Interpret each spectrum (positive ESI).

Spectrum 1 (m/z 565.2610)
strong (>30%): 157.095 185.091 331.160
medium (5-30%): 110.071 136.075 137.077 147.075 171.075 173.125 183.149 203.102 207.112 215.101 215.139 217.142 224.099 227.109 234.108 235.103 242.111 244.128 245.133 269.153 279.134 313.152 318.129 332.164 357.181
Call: Ion C25H37N6O9+, likely [M+H]+ of C25H36N6O9; structure open. (p = 0.80). Eluted at 2.8 min.
Possible structures for C25H36N6O9 [M+H]+ (probability): CC(N)C(=O)NC(Cc1ccc(O)cc1)C(=O)N1CCCC1C(=O)NC(CO)C(=O)NCC(=O)NC(C)C(=O)O (in silico), p=0.11 | other, p=0.89
Assigned peaks: 110.071 = C5H8N3+ | 136.075 = C8H10NO+ | 171.075 = C7H11N2O3+ | 183.149 = C10H19N2O+ | 185.091 = C8H13N2O3+ | 207.112 = C11H15N2O2+ | 215.139 = C10H19N2O3+ | 224.099 = C5H14N5O5+ | 234.108 = C8H16N3O5+ | 235.103 = C7H15N4O5+ | 244.128 = C10H18N3O4+ | 245.133 = C19H17+ | 269.153 = C18H21O2+ | 318.129 = C12H20N3O7+ | 331.160 = C13H23N4O6+ | 357.181 = C20H25N2O4+

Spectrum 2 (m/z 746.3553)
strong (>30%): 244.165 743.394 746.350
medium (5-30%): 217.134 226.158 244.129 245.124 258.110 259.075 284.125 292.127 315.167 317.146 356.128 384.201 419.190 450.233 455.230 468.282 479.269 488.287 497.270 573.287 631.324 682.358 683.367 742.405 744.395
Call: Best ion formula, uncertain: C35H52N7O9S+. This spectrum alone may not be enough to confirm it. (p = 0.61). Eluted at 3.3 min.
Possible structures for C35H51N7O9S [M+H]+ (probability): CS(=O)CCC(NC(=O)C1CCC(=O)N1)C(=O)N1CCCC1C(=O)NC(Cc1ccccc1)C(=O)N1CCCC1C(=O)NC(CCCCN)C(=O)O (in silico), p=0.10 | other, p=0.90
Assigned peaks: 217.134 = C13H17N2O+ | 226.158 = C16H20N+ | 244.165 = C11H22N3O3+ | 245.124 = C9H17N4O4+ | 746.350 = C35H52N7O9S+ (precursor)

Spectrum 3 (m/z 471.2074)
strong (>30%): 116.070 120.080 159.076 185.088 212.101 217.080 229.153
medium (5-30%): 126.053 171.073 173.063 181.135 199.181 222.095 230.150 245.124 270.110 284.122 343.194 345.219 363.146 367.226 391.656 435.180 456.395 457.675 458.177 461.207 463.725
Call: Small ions: 120.080 C8H10N+, 116.070 C5H10NO2+. Possible markers: 120.080 (phenylalanine immonium). Eluted at 4.1 min.

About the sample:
Species: Pseudomonas aeruginosa
Instrument: maXis
Study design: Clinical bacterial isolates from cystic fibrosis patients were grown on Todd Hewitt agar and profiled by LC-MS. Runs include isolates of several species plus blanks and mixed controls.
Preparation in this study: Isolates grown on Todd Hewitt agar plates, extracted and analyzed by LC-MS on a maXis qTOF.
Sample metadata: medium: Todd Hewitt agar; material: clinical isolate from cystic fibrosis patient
Data set: CF Strains Todd Hewitt Agar
Repository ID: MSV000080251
